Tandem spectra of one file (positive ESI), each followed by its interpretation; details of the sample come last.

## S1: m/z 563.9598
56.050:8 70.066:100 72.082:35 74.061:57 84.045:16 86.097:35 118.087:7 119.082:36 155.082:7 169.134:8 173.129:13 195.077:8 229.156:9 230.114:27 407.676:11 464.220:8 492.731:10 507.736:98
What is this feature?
By mass alone: 173.129 C8H17N2O2+, 169.134 C9H17N2O+, 155.082 C7H11N2O2+, 119.082 C4H11N2O2+, 118.087 C5H12NO2+, 86.097 C5H12N+. Possible markers: 86.097 (leucine or isoleucine immonium). Formula: undetermined. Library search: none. Eluted at 11.7 min.

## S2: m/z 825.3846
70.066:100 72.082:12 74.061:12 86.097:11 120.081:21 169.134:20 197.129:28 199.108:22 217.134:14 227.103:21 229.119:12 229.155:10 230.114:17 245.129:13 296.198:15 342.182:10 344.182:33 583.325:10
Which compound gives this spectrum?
By mass alone: 169.134 C9H17N2O+, 120.081 C8H10N+, 86.097 C5H12N+. Possible markers: 120.081 (phenylalanine immonium). Formula: undetermined. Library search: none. Eluted at 11.7 min.

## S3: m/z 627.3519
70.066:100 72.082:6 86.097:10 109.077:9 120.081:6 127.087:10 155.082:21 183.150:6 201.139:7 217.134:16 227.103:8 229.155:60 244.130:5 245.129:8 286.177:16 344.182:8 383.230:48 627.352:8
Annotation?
Tentatively Isoleucine, L-prolyl-phenylalanyl-prolylglycyl-prolyl-, CCC(C)C(NC(=O)C1CCCN1C(=O)CNC(=O)C1CCCN1C(=O)C(Cc1ccccc1)NC(=O)C1CCCN1)C(=O)O or a related isomer (C32H46N6O7, [M+H]+). Likely class: Polypeptides. Eluted at 11.7 min.
Peaks: 627.352: C32H47N6O7+ (precursor); 383.230: C18H31N4O5+; 344.182: C15H26N3O6+; 286.177: C13H24N3O4+; 245.129: C14H17N2O2+; 244.130: C10H18N3O4+; 229.155: C11H21N2O3+; 227.103: C10H15N2O4+; 217.134: C13H17N2O+; 201.139: C13H17N2+; 183.150: C10H19N2O+; 155.082: C7H11N2O2+; 127.087: C6H11N2O+; 120.081: C8H10N+; 109.077: C6H9N2+; 86.097: C5H12N+; 72.082: C4H10N+; 70.066: C4H8N+
Candidates for C32H46N6O7 [M+H]+, with the chance of each: Isoleucine, L-prolyl-phenylalanyl-prolylglycyl-prolyl-, CCC(C)C(NC(=O)C1CCCN1C(=O)CNC(=O)C1CCCN1C(=O)C(Cc1ccccc1)NC(=O)C1CCCN1)C(=O)O (0.48); none of these (0.52)

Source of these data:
Sample origin: Pseudomonas putida
Mass spectrometer: Q Exactive
Preparation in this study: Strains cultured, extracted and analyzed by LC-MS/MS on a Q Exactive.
Strain: 16YSM-E48
Dataset: Tiny Earth JGI strains Batch 1
